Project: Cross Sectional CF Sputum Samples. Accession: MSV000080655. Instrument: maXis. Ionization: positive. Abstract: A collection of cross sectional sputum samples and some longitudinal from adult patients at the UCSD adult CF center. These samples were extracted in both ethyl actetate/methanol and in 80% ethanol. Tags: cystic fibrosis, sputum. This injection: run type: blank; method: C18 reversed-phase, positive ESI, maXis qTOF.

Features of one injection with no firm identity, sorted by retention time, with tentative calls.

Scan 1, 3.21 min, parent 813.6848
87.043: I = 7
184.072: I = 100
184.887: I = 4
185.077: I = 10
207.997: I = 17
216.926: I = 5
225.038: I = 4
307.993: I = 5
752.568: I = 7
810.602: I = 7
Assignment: Ion C47H94N2O6P+, likely [M+H]+ of C47H93N2O6P; structure open. Likely class: Sphingolipids. Estimated probability 0.97.
Annotated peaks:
  87.043: C4H7O2+

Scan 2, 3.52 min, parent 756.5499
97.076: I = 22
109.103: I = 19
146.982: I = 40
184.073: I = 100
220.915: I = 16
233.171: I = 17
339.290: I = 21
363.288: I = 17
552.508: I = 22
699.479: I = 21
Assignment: Likely the lipid PC 34:3 (C42H78NO8P, [M+H]+).

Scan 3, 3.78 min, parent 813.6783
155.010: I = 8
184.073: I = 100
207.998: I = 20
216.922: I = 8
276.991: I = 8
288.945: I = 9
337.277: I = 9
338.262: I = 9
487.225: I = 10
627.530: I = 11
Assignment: Tentative composition C47H94N2O6P+. A better scan would help confirm this. Estimated probability 0.70.

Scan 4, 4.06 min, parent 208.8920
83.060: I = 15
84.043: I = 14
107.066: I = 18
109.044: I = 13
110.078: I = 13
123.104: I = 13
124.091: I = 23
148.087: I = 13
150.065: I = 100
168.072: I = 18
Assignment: No confident formula. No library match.

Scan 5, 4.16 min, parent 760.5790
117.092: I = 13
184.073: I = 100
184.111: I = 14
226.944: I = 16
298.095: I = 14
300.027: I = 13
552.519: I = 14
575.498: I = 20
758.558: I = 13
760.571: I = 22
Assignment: Tentative composition C42H83NO8P+. A better scan would help confirm this.

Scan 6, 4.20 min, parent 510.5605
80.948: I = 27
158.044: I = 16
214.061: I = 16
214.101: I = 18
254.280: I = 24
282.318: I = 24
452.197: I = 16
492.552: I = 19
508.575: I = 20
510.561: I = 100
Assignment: Tentative composition C34H72NO+. Some main peaks are unassigned, so the spectrum may be mixed.
